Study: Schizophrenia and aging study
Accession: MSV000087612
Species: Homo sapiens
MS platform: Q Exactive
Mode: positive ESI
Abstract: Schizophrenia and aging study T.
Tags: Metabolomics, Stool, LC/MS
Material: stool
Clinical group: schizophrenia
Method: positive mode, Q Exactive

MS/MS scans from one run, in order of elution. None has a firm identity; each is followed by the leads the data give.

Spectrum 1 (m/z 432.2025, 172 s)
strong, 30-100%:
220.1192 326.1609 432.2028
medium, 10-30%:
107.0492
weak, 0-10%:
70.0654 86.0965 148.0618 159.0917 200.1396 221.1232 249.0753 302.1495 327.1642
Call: Formula candidates: C24H26N5O3+ (score 0.35, explains 80%). By mass alone: 148.0618 C6H6N5+, 107.0492 C7H7O+, 86.0965 C5H12N+, 70.0654 C4H8N+.

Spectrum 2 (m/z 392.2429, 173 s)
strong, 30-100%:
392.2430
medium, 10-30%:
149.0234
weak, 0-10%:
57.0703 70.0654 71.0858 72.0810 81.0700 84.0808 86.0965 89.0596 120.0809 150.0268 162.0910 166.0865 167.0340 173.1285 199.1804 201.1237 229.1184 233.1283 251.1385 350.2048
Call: Ion formula probably C22H34NO5+. Confidence 0.55.
Peak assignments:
392.2430 = C22H34NO5+ (precursor)
167.0340 = C8H7O4+
166.0865 = C9H12NO2+
162.0910 = C10H12NO+
149.0234 = C8H5O3+
120.0809 = C8H10N+
86.0965 = C5H12N+
84.0808 = C5H10N+
72.0810 = C4H10N+
71.0858 = C5H11+
70.0654 = C4H8N+
57.0703 = C4H9+

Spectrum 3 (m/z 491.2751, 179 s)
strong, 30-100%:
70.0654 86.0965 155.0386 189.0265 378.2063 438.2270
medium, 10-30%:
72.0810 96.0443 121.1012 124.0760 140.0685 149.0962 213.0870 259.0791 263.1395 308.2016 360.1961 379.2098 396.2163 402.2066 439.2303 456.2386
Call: Mass differences fit H2O + NH3 to 456.2386. By mass alone: 149.0962 C10H13O+, 124.0760 C7H10NO+, 121.1012 C9H13+, 96.0443 C5H6NO+, 86.0965 C5H12N+, 72.0810 C4H10N+, 70.0654 C4H8N+. Often a marker: 86.0965 (leucine or isoleucine immonium), 70.0654 (proline immonium); isomers are possible.

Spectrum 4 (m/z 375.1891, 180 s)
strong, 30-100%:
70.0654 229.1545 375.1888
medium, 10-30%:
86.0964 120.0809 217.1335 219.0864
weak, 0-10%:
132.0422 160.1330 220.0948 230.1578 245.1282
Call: Ion formula probably C18H28N2NaO5+. This ion alone may not settle the call. Confidence 0.69.
Peak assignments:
375.1888 = C18H28N2NaO5+ (precursor)
245.1282 = C14H17N2O2+ (loss of C4H11NaO3)
229.1545 = C11H21N2O3+ (loss of C7H7NaO2)
220.0948 = C10H15NNaO3+ (loss of C8H13NO2)
219.0864 = C10H14NNaO3+•
217.1335 = C13H17N2O+ (loss of C5H11NaO4)
120.0809 = C8H10N+
86.0964 = C5H12N+
70.0654 = C4H8N+

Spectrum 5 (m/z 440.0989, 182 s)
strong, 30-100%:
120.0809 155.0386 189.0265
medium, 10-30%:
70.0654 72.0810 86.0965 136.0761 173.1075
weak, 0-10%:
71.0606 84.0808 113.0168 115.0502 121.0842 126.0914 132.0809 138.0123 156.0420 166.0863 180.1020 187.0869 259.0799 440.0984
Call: By mass alone: 173.1075 C11H13N2+, 136.0761 C8H10NO+, 132.0809 C9H10N+, 126.0914 C7H12NO+, 120.0809 C8H10N+, 115.0502 C4H7N2O2+, 86.0965 C5H12N+, 84.0808 C5H10N+, 72.0810 C4H10N+, 71.0606 C3H7N2+, 70.0654 C4H8N+. Often a marker: 120.0809 (phenylalanine immonium), 70.0654 (proline immonium); isomers are possible.

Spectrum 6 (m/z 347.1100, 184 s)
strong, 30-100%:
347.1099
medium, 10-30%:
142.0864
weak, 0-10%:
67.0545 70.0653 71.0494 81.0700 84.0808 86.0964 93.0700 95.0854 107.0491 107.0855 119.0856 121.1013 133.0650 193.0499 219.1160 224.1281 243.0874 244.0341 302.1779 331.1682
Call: By mass alone: 142.0864 C7H12NO2+, 121.1013 C9H13+, 119.0856 C9H11+, 107.0855 C8H11+, 107.0491 C7H7O+, 95.0854 C7H11+, 93.0700 C7H9+, 86.0964 C5H12N+, 84.0808 C5H10N+, 81.0700 C6H9+, 71.0494 C4H7O+, 70.0653 C4H8N+, 67.0545 C5H7+. Often a marker: 86.0964 (leucine or isoleucine immonium), 84.0808 (lysine or pipecolate immonium); isomers are possible.

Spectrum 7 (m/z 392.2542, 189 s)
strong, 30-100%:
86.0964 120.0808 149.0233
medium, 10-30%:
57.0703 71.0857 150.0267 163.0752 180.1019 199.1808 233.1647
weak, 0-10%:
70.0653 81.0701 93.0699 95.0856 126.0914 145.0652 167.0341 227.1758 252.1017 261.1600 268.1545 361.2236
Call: Ion C21H34N3O4+, likely [M+H]+ of C21H33N3O4; structure open. Class: Polypeptides. Confidence 0.96.
Candidates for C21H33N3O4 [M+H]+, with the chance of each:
0.04 Phe-Leu-Ile, CCC(C)C(NC(=O)C(CC(C)C)NC(=O)C(N)Cc1ccccc1)C(=O)O
0.04 Phe-Ile-Leu, CCC(C)C(NC(=O)C(N)Cc1ccccc1)C(=O)NC(CC(C)C)C(=O)O
0.04 Ile-Phe-Ile, CCC(C)C(N)C(=O)NC(Cc1ccccc1)C(=O)NC(C(=O)O)C(C)CC
0.04 Leu-Phe-Leu, CC(C)CC(N)C(=O)NC(Cc1ccccc1)C(=O)NC(CC(C)C)C(=O)O
0.84 something else
Peak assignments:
268.1545 = C14H22NO4+ (loss of C7H12N2)
261.1600 = C15H21N2O2+ (loss of C6H13NO2)
233.1647 = C14H21N2O+ (loss of C7H13NO3)
227.1758 = C12H23N2O2+ (loss of C9H11NO2)
199.1808 = C11H23N2O+ (loss of C10H11NO3)
180.1019 = C10H14NO2+
167.0341 = C8H7O4+
163.0752 = C10H11O2+
149.0233 = C8H5O3+
145.0652 = C10H9O+
126.0914 = C7H12NO+
120.0808 = C8H10N+
95.0856 = C7H11+
93.0699 = C7H9+
86.0964 = C5H12N+
81.0701 = C6H9+
71.0857 = C5H11+
70.0653 = C4H8N+
57.0703 = C4H9+

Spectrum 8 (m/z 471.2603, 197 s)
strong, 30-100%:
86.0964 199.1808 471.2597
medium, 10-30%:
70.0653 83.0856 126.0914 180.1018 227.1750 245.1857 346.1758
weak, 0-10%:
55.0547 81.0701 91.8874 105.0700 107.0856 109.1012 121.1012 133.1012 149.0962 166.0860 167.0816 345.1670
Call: Formula candidates: C25H35N4O5+ (score 0.20, explains 93%). By mass alone: 167.0816 C8H11N2O2+, 149.0962 C10H13O+, 133.1012 C10H13+, 126.0914 C7H12NO+, 121.1012 C9H13+, 109.1012 C8H13+, 107.0856 C8H11+, 105.0700 C8H9+, 86.0964 C5H12N+, 83.0856 C6H11+, 81.0701 C6H9+, 70.0653 C4H8N+, 55.0547 C4H7+. Often a marker: 86.0964 (leucine or isoleucine immonium), 70.0653 (proline immonium); isomers are possible.

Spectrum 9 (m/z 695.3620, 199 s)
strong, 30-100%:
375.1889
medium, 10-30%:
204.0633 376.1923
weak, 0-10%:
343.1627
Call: Formula candidates: C35H52N4NaO9+ (score 0.10, explains 100%).

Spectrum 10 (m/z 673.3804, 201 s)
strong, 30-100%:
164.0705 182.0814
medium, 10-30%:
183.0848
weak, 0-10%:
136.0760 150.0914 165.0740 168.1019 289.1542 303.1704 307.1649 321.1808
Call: Formula candidates: C35H53N4O9+ (score 0.09, explains 100%).

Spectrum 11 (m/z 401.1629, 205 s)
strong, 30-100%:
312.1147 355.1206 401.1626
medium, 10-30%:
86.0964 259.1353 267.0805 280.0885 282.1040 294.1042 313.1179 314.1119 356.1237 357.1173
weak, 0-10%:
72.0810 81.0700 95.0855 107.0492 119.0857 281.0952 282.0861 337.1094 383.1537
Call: Ion C22H26ClN2O3+, likely [M+H]+ of C22H25ClN2O3; structure open. Confidence 0.75.
Candidates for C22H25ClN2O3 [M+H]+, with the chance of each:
0.29 CCOC(=O)N1CCC(C2(O)c3ccc(Cl)cc3CCc3cccnc32)CC1
0.09 CCOC(=O)N1CCC(C2c3ccc(Cl)cc3C(O)Cc3cccnc32)CC1
0.08 CCOC(=O)N1CCC(O)(C2c3ccc(Cl)cc3CCc3cccnc32)CC1
0.54 something else
Peak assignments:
401.1626 = C22H26ClN2O3+ (precursor)
355.1206 = C20H20ClN2O2+ (loss of C2H6O)
337.1094 = C20H18ClN2O+ (loss of C2H8O2)
312.1147 = C19H19ClNO+ (loss of C3H7NO2)
294.1042 = C19H17ClN+ (loss of C3H9NO3)
282.1040 = C18H17ClN+ (loss of C4H9NO3)
280.0885 = C18H15ClN+ (loss of C4H11NO3)
267.0805 = C17H14ClN+•
259.1353 = C19H17N+•
119.0857 = C9H11+
107.0492 = C7H7O+
95.0855 = C7H11+
86.0964 = C5H12N+
81.0700 = C6H9+
72.0810 = C4H10N+

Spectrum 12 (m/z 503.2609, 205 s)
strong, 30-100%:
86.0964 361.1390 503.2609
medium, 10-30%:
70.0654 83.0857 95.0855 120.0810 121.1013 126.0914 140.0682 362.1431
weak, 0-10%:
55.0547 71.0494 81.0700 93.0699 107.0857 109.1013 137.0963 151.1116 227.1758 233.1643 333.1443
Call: By mass alone: 151.1116 C10H15O+, 137.0963 C9H13O+, 126.0914 C7H12NO+, 121.1013 C9H13+, 120.0810 C8H10N+, 109.1013 C8H13+, 107.0857 C8H11+, 95.0855 C7H11+, 93.0699 C7H9+, 86.0964 C5H12N+, 83.0857 C6H11+, 81.0700 C6H9+, 71.0494 C4H7O+, 70.0654 C4H8N+, 55.0547 C4H7+. Often a marker: 120.0810 (phenylalanine immonium), 86.0964 (leucine or isoleucine immonium), 70.0654 (proline immonium); isomers are possible.

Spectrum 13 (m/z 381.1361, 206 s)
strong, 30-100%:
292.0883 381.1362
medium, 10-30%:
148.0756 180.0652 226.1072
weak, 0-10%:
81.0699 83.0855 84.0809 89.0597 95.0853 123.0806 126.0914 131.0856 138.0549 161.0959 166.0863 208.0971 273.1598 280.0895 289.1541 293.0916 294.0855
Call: By mass alone: 138.0549 C7H8NO2+, 131.0856 C10H11+, 126.0914 C7H12NO+, 123.0806 C8H11O+, 95.0853 C7H11+, 89.0597 C4H9O2+, 84.0809 C5H10N+, 83.0855 C6H11+, 81.0699 C6H9+.

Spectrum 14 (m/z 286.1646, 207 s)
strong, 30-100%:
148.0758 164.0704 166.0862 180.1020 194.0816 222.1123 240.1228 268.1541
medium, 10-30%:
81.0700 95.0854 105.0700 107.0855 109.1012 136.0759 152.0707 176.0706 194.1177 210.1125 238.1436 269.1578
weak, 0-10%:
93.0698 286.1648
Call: Ion C14H24NO5+, likely [M+H]+ of C14H23NO5; structure open. Confidence 0.92.
Peak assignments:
286.1648 = C14H24NO5+ (precursor)
268.1541 = C14H22NO4+ (loss of H2O)
240.1228 = C12H18NO4+ (loss of C2H6O)
238.1436 = C13H20NO3+ (loss of CH4O2)
222.1123 = C12H16NO3+ (loss of C2H8O2)
210.1125 = C11H16NO3+ (loss of C3H8O2)
194.1177 = C11H16NO2+ (loss of C3H8O3)
180.1020 = C10H14NO2+ (loss of C4H10O3)
166.0862 = C9H12NO2+ (loss of C5H12O3)
152.0707 = C8H10NO2+ (loss of C6H14O3)
148.0758 = C9H10NO+ (loss of C5H14O4)
136.0759 = C8H10NO+ (loss of C6H14O4)
109.1012 = C8H13+ (loss of C6H11NO5)
107.0855 = C8H11+ (loss of C6H13NO5)
105.0700 = C8H9+ (loss of C6H15NO5)
95.0854 = C7H11+ (loss of C7H13NO5)
93.0698 = C7H9+ (loss of C7H15NO5)
81.0700 = C6H9+

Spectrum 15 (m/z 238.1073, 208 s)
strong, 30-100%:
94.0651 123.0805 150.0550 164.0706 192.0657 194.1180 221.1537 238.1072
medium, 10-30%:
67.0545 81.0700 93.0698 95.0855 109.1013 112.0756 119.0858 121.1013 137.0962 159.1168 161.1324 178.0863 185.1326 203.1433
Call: Ion C12H16NO4+, likely [M+H]+ of C12H15NO4; structure open. Confidence 0.80.
Peak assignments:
238.1072 = C12H16NO4+ (precursor)
194.1180 = C11H16NO2+ (loss of CO2)
192.0657 = C10H10NO3+ (loss of C2H6O)
178.0863 = C10H12NO2+ (loss of C2H4O2)
164.0706 = C9H10NO2+ (loss of C3H6O2)
150.0550 = C8H8NO2+ (loss of C4H8O2)
137.0962 = C9H13O+ (loss of C3H3NO3)
123.0805 = C8H11O+ (loss of C4H5NO3)
121.1013 = C9H13+ (loss of C3H3NO4)
119.0858 = C9H11+ (loss of C3H5NO4)
112.0756 = C6H10NO+ (loss of C6H6O3)
109.1013 = C8H13+ (loss of C4H3NO4)
95.0855 = C7H11+ (loss of C5H5NO4)
94.0651 = C6H8N+ (loss of C6H8O4)
93.0698 = C7H9+ (loss of C5H7NO4)
81.0700 = C6H9+ (loss of C6H7NO4)
67.0545 = C5H7+ (loss of C7H9NO4)

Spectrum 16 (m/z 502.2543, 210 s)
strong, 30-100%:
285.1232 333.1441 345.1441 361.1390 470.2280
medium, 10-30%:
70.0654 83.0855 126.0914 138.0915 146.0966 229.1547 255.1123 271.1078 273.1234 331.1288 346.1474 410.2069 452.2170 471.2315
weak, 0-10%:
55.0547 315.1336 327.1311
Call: Ion C26H36N3O7+, likely [M+H]+ of C26H35N3O7; structure open. Confidence 0.78.
Peak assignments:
470.2280 = C25H32N3O6+ (loss of CH4O)
452.2170 = C25H30N3O5+ (loss of CH6O2)
410.2069 = C23H28N3O4+ (loss of C3H8O3)
361.1390 = C18H21N2O6+ (loss of C8H15NO)
345.1441 = C18H21N2O5+ (loss of C8H15NO2)
333.1441 = C17H21N2O5+ (loss of C9H15NO2)
331.1288 = C17H19N2O5+ (loss of C9H17NO2)
315.1336 = C17H19N2O4+ (loss of C9H17NO3)
285.1232 = C16H17N2O3+
273.1234 = C15H17N2O3+
271.1078 = C15H15N2O3+
255.1123 = C15H15N2O2+
229.1547 = C11H21N2O3+
146.0966 = C10H12N+
138.0915 = C8H12NO+
126.0914 = C7H12NO+
83.0855 = C6H11+
70.0654 = C4H8N+
55.0547 = C4H7+

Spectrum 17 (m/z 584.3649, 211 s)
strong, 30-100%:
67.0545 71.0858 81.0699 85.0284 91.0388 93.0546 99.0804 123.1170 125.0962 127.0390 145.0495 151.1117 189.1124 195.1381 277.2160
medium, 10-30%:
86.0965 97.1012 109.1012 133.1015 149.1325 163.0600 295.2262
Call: Ion formula probably C27H54NO12+. Confidence 0.74.
Peak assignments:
295.2262 = C18H31O3+
277.2160 = C18H29O2+
195.1381 = C12H19O2+
189.1124 = C9H17O4+
163.0600 = C6H11O5+
151.1117 = C10H15O+
149.1325 = C11H17+
145.0495 = C6H9O4+
133.1015 = C10H13+
127.0390 = C6H7O3+
125.0962 = C8H13O+
123.1170 = C9H15+
109.1012 = C8H13+
99.0804 = C6H11O+
97.1012 = C7H13+
93.0546 = C3H9O3+
91.0388 = C3H7O3+
85.0284 = C4H5O2+
81.0699 = C6H9+
71.0858 = C5H11+
67.0545 = C5H7+

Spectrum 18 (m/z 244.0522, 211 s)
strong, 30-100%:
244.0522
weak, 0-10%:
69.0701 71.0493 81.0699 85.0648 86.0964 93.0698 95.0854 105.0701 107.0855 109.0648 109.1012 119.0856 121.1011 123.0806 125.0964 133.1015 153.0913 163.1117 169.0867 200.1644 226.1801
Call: By mass alone: 105.0701 C8H9+.

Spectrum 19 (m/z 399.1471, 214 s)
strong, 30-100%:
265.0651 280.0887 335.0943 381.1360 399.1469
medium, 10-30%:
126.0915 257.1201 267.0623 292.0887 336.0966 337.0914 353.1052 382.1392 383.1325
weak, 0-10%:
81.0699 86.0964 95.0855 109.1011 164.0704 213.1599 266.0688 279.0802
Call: [M+H]+ of C22H23ClN2O3; a weak lead is CCOC(=O)N1CCC(=C2c3ccc(Cl)cc3C(O)Cc3cccnc32)CC1 or something close to it. Class: Benzazepines. Confidence 0.50.
Candidates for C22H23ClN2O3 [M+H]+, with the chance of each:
0.20 CCOC(=O)N1CCC(=C2c3ccc(Cl)cc3C(O)Cc3cccnc32)CC1
0.08 CCOC(=O)N1CCC(=C2c3ccc(Cl)cc3CC(O)c3cccnc32)CC1
0.72 something else
Peak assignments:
399.1469 = C22H24ClN2O3+ (precursor)
381.1360 = C22H22ClN2O2+ (loss of H2O)
353.1052 = C20H18ClN2O2+ (loss of C2H6O)
335.0943 = C20H16ClN2O+ (loss of C2H8O2)
292.0887 = C19H15ClN+ (loss of C3H9NO3)
280.0887 = C18H15ClN+ (loss of C4H9NO3)
265.0651 = C17H12ClN+•
257.1201 = C19H15N+•
164.0704 = C9H10NO2+
126.0915 = C7H12NO+
109.1011 = C8H13+
95.0855 = C7H11+
86.0964 = C5H12N+
81.0699 = C6H9+

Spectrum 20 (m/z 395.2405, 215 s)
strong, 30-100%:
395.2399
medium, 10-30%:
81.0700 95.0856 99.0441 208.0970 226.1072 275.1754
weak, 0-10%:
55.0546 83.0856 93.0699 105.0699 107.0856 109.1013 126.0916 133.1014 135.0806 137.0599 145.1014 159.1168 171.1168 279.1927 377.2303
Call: Ion formula probably C20H36NaO6+. This ion alone may not settle the call. Confidence 0.54.
Peak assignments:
395.2399 = C20H36NaO6+ (precursor)
377.2303 = C20H34NaO5+ (loss of H2O)
279.1927 = C15H28NaO3+ (loss of C5H8O3)
171.1168 = C13H15+
159.1168 = C12H15+
145.1014 = C11H13+
137.0599 = C8H9O2+
135.0806 = C9H11O+
133.1014 = C10H13+
109.1013 = C8H13+
107.0856 = C8H11+
105.0699 = C8H9+
99.0441 = C5H7O2+
95.0856 = C7H11+
93.0699 = C7H9+
83.0856 = C6H11+
81.0700 = C6H9+
55.0546 = C4H7+

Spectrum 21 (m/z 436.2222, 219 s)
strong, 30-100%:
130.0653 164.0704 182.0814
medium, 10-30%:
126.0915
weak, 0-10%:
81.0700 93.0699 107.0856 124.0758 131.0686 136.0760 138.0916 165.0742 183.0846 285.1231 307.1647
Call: Ion formula probably C25H30N3O4+. Confidence 0.66.
Peak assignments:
307.1647 = C16H23N2O4+ (loss of C9H7N)
182.0814 = C9H12NO3+
164.0704 = C9H10NO2+
136.0760 = C8H10NO+
130.0653 = C9H8N+
126.0915 = C7H12NO+
124.0758 = C7H10NO+
107.0856 = C8H11+

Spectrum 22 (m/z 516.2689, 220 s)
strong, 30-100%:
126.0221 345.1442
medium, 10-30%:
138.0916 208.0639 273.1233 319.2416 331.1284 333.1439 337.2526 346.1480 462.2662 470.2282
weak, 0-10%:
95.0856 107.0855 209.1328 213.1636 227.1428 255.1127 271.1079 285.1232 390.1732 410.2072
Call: Mass differences fit C2H6O to 470.2282. By mass alone: 138.0916 C8H12NO+, 107.0855 C8H11+, 95.0856 C7H11+.
